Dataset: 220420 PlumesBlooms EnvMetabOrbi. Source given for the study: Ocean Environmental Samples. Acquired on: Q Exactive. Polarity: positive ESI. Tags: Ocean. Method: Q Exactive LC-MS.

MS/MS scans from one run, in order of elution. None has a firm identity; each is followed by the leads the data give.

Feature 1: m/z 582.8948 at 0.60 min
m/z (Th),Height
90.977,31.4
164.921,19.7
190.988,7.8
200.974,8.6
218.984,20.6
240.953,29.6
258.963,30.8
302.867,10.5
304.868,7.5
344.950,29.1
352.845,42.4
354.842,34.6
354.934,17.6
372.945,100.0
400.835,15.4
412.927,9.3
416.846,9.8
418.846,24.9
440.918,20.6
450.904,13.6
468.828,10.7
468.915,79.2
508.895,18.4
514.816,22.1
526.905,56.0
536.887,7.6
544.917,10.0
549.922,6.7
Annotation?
Reads as inorganic or metal-containing ion.

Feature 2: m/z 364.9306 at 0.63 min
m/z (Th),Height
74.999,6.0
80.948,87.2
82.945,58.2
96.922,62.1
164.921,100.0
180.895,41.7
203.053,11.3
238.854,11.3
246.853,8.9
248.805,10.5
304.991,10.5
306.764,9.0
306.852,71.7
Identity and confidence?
Reads as inorganic or metal-containing ion.

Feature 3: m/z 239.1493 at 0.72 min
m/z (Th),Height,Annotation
89.060,100.0,C4H9O2+ from *CCOCCO
133.086,45.1,C6H13O3+ from *CCOCCOCCO
151.097,2.9,
177.113,3.7,
180.894,2.5,
195.124,2.6,
239.146,10.8,
What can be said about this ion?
[M+H]+ of C10H22O6, probably pentaethylene glycol, OCCOCCOCCOCCOCCO. Class: Organooxygen compounds.
Ranked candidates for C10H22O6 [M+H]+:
0.90 pentaethylene glycol, OCCOCCOCCOCCOCCO
0.10 something else

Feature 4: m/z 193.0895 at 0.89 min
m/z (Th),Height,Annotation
99.044,5.7,C5H7O2+ loss of C3H10OS
103.039,16.7,C4H7O3+ loss of C4H10S
113.060,7.0,C6H9O2+ loss of C2H8OS
117.055,2.2,
127.039,2.4,
131.070,100.0,C6H11O3+ loss of C2H6S
157.142,2.4,
175.153,8.8,
193.087,3.1,
What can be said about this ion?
Ion C8H17O3S+, likely [M]+ of C8H17O3S; structure open.
Ranked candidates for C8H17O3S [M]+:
0.14 COC(=O)CC(O)CC[S+](C)C (in silico)
0.86 something else

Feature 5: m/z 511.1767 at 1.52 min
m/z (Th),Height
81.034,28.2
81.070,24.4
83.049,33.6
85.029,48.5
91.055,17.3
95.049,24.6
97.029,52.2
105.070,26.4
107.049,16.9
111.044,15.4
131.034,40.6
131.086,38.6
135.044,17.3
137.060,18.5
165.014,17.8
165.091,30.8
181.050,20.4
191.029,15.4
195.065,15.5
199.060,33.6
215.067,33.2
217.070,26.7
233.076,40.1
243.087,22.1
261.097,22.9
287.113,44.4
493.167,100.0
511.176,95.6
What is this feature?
Losses from the precursor: H2O to 493.167. Small ions: 165.091 C10H13O2+, 131.086 C10H11+, 131.034 C5H7O4+, 111.044 C6H7O2+, 107.049 C7H7O+, 105.070 C8H9+, 97.029 C5H5O2+, 95.049 C6H7O+, 91.055 C7H7+, 85.029 C4H5O2+, 83.049 C5H7O+, 81.070 C6H9+, 81.034 C5H5O+. Possible markers: 91.055 (benzyl or tropylium).

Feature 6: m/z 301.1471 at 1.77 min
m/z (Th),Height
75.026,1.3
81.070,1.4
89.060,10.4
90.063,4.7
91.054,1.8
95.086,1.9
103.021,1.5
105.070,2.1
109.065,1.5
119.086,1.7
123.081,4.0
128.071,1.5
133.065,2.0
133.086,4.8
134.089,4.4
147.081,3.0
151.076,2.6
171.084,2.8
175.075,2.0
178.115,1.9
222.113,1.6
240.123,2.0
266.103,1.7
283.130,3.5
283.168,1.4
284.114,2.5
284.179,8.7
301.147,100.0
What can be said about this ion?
Small ions: 151.076 C9H11O2+, 133.086 C6H13O3+, 128.071 C6H10NO2+, 123.081 C8H11O+, 119.086 C9H11+, 109.065 C7H9O+, 105.070 C8H9+, 95.086 C7H11+, 91.054 C7H7+, 89.060 C4H9O2+, 81.070 C6H9+. Possible markers: 133.086 (polyethylene glycol unit), 91.054 (benzyl or tropylium), 89.060 (polyethylene glycol unit).

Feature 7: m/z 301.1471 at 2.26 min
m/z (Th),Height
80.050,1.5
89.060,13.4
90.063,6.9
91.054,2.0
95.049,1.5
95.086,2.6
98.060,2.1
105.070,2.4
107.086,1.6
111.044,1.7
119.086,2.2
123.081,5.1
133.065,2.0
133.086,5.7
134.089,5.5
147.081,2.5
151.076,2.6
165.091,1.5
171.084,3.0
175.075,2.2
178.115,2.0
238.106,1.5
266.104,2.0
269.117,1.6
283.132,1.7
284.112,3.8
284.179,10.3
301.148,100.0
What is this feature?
Small ions: 151.076 C9H11O2+, 133.086 C6H13O3+, 123.081 C8H11O+, 119.086 C9H11+, 111.044 C6H7O2+, 107.086 C8H11+, 105.070 C8H9+, 98.060 C5H8NO+, 95.086 C7H11+, 95.049 C6H7O+, 91.054 C7H7+, 89.060 C4H9O2+, 80.050 C5H6N+. Possible markers: 133.086 (polyethylene glycol unit), 89.060 (polyethylene glycol unit).

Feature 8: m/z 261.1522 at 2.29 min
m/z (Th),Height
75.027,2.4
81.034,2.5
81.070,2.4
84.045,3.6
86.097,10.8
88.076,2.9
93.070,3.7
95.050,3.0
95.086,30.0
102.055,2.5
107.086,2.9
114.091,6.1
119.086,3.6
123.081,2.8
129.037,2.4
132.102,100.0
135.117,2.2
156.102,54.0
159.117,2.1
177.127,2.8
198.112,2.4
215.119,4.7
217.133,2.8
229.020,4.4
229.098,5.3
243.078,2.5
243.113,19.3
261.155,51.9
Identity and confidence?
Small ions: 132.102 C6H14NO2+, 95.086 C7H11+.

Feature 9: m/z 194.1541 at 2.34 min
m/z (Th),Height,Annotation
80.050,4.0,C5H6N+
105.055,1.2,
106.065,7.0,C7H8N+ loss of C5H12O
108.081,3.0,C7H10N+ loss of C5H10O
109.101,4.3,C8H13+ loss of C4H7NO
120.081,1.8,C8H10N+ loss of C4H10O
124.051,2.3,
124.112,3.2,C8H14N+ loss of C4H6O
127.112,1.8,C8H15O+ loss of C4H5N
134.060,1.1,
134.097,4.0,C9H12N+ loss of C3H8O
135.044,1.2,
148.076,1.8,
148.112,2.4,C10H14N+ loss of C2H6O
149.071,1.3,
150.091,1.3,C9H12NO+ loss of C3H8
151.112,2.9,C10H15O+ loss of C2H5N
152.071,1.2,
162.055,1.1,
162.092,10.9,
165.128,1.2,C11H17O+ loss of CH3N
166.086,3.8,
176.070,6.9,
176.107,11.7,
176.143,5.8,C12H18N+ loss of H2O
181.058,1.1,
181.075,1.1,
194.154,100.0,precursor
Identity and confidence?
Ion C12H20NO+, likely [M+H]+ of C12H19NO; structure open.

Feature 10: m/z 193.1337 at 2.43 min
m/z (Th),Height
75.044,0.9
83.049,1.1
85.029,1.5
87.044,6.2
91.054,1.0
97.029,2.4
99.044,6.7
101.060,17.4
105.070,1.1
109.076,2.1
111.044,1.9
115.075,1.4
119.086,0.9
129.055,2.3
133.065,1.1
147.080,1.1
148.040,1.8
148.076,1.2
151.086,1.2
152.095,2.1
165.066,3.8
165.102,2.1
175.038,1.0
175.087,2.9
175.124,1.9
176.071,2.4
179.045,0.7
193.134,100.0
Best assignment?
Ion formula probably C11H17N2O+.

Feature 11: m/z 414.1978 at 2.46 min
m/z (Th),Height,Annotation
83.049,6.0,C5H7O+
85.029,10.2,C4H5O2+
85.065,9.0,C5H9O+
87.044,5.5,C4H7O2+
97.065,13.2,C6H9O+
99.044,34.5,C5H7O2+
101.060,100.0,C5H9O2+
111.044,13.0,C6H7O2+
115.076,5.9,C6H11O2+
125.060,14.6,C7H9O2+
127.039,5.3,C6H7O3+
129.055,4.8,C6H9O3+
129.091,42.7,C7H13O2+
143.071,17.3,C7H11O3+
155.034,6.6,C7H7O4+
157.086,23.3,C8H13O3+
173.045,5.0,C7H9O5+
175.097,20.9,C8H15O4+
315.088,5.1,
315.123,5.4,
333.098,7.5,
351.111,6.2,
361.093,7.9,
361.130,7.0,
379.104,16.3,
379.143,6.1,
397.110,9.3,
414.194,6.5,precursor
What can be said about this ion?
Ion formula probably C16H32NO11+.

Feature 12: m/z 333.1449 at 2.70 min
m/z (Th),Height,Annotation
83.049,1.7,C5H7O+
95.049,1.8,C6H7O+
97.065,1.4,C6H9O+
99.044,1.6,C5H7O2+
109.065,1.8,C7H9O+
111.044,1.5,C6H7O2+
144.065,1.5,C6H10NO3+
214.110,1.6,
227.120,2.1,
228.086,2.0,C10H14NO5+
229.099,2.4,
241.098,7.2,C14H13N2O2+ loss of C3H8O3
242.105,3.8,C14H14N2O2+•
255.114,5.0,C15H15N2O2+ loss of C2H6O3
270.103,1.5,
273.124,4.7,C15H17N2O3+ loss of C2H4O2
280.088,1.6,
283.107,8.1,C16H15N2O3+ loss of CH6O2
287.138,3.4,C16H19N2O3+ loss of CH2O2
289.155,1.8,C16H21N2O3+ loss of CO2
297.088,1.5,
298.098,1.9,
298.133,1.5,
301.118,25.8,C16H17N2O4+ loss of CH4O
315.099,3.2,
315.133,34.1,C17H19N2O4+ loss of H2O
316.111,1.6,
333.145,100.0,precursor
Identity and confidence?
Ion C17H21N2O5+, likely [M+H]+ of C17H20N2O5; structure open.

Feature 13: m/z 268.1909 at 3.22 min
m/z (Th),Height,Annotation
93.070,1.3,C7H9+
96.081,1.3,C6H10N+
107.086,1.1,C8H11+
117.055,1.8,C5H9O3+
122.096,1.4,C8H12N+
123.104,4.9,
124.112,1.3,C8H14N+
140.107,1.8,C8H14NO+
168.138,1.3,C10H18NO+
169.050,1.1,
190.086,1.1,
204.101,1.4,
204.138,1.2,C13H18NO+ loss of C2H8O2
208.097,3.3,
208.133,2.9,C12H18NO2+ loss of C3H8O
222.113,2.5,
222.149,2.8,C13H20NO2+ loss of C2H6O
232.133,2.0,
236.055,1.2,
236.092,4.4,
236.127,1.2,
250.071,1.2,
250.108,4.7,
250.145,3.4,
250.180,25.2,C15H24NO2+ loss of H2O
250.216,2.7,
251.139,2.8,
268.191,100.0,precursor
Annotation?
Ion C15H26NO3+, likely [M+H]+ of C15H25NO3; structure open.

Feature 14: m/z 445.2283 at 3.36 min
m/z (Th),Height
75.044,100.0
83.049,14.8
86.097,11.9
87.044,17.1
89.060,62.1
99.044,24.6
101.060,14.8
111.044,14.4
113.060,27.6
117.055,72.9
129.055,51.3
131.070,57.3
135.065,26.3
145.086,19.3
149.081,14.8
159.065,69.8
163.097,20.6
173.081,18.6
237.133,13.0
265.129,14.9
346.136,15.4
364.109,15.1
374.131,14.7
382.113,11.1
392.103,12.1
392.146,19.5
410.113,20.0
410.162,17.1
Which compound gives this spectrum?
Small ions: 173.081 C8H13O4+, 163.097 C7H15O4+, 159.065 C7H11O4+, 149.081 C6H13O4+, 145.086 C7H13O3+, 135.065 C5H11O4+, 131.070 C6H11O3+, 129.055 C6H9O3+, 117.055 C5H9O3+, 113.060 C6H9O2+, 111.044 C6H7O2+, 101.060 C5H9O2+, 99.044 C5H7O2+, 89.060 C4H9O2+, 87.044 C4H7O2+, 86.097 C5H12N+, 83.049 C5H7O+, 75.044 C3H7O2+. Possible markers: 89.060 (polyethylene glycol unit).

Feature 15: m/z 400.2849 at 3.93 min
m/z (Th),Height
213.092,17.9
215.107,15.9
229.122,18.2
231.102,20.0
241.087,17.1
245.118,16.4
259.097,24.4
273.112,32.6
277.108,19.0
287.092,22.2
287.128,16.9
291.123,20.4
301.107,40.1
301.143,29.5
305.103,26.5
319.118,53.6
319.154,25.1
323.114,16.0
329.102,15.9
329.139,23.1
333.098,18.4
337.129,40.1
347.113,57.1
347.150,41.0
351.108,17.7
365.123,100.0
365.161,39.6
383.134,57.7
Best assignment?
Composition C25H38NO3+; not identified further. This scan alone may not settle the call. Much of the strong signal is not assigned to this ion.

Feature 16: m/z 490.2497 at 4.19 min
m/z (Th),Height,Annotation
75.044,79.2,C3H7O2+
89.060,80.3,C4H9O2+
95.049,16.4,C6H7O+
99.044,28.6,C5H7O2+
109.065,16.3,C7H9O+
111.044,18.6,C6H7O2+
113.060,19.5,C6H9O2+
117.055,100.0,C5H9O3+
129.055,48.2,C6H9O3+
131.070,32.2,C6H11O3+
133.086,36.6,C6H13O3+
135.065,44.7,C5H11O4+
159.066,82.2,C7H11O4+
161.081,19.8,C7H13O4+
173.081,29.9,C8H13O4+
191.091,17.2,C8H15O5+
265.130,31.6,
331.118,17.2,
359.112,18.6,
377.125,22.3,
391.140,23.2,
395.137,14.9,
405.115,17.8,
409.155,16.8,
419.127,16.8,
423.130,20.8,
437.141,30.3,
455.161,19.4,
Best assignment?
Ion C19H40NO13+, likely [M+NH4]+ of C19H36O13; structure open.

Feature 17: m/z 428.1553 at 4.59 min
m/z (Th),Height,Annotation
227.107,25.8,C15H15O2+
241.123,24.8,C16H17O2+
245.117,22.4,C15H17O3+
255.102,23.3,C16H15O3+
269.117,28.0,C17H17O3+
273.112,22.5,C16H17O4+
283.133,23.2,C18H19O3+
287.128,33.6,C17H19O4+
297.112,22.4,C18H17O4+
301.107,30.4,C17H17O5+
301.144,28.2,C18H21O4+
315.123,36.3,C18H19O5+
319.118,24.0,C17H19O6+
329.139,56.4,
333.134,34.1,C18H21O6+ loss of CH5NO4
343.118,23.2,
347.112,37.9,C18H19O7+ loss of CH7NO3
347.150,59.2,
357.133,33.0,
361.129,31.7,
365.123,35.6,C18H21O8+ loss of CH5NO2
365.160,32.9,
375.106,24.8,
375.144,82.5,
393.116,49.7,
393.155,100.0,
411.125,25.9,
411.167,48.5,
Which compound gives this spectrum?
Ion C19H26NO10+, likely [M+NH4]+ of C19H22O10; structure open.

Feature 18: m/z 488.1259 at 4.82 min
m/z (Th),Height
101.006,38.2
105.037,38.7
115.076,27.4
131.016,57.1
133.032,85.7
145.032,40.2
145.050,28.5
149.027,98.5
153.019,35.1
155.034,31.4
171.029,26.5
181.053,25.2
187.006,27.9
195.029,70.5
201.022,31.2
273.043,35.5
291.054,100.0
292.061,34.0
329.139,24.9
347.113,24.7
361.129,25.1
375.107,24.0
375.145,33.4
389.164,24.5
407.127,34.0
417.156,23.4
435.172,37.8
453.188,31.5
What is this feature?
Small ions: 171.029 C7H7O5+, 155.034 C7H7O4+, 145.050 C6H9O4+, 115.076 C6H11O2+.

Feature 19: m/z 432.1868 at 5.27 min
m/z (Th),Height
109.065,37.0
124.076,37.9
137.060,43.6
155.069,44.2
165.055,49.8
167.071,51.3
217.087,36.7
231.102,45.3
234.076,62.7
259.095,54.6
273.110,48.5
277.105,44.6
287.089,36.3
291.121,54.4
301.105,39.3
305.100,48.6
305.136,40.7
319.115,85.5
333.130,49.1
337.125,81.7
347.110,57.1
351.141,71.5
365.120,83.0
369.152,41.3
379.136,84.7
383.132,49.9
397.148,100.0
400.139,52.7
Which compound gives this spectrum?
Composition C19H30NO10+; not identified further. This scan alone may not settle the call.
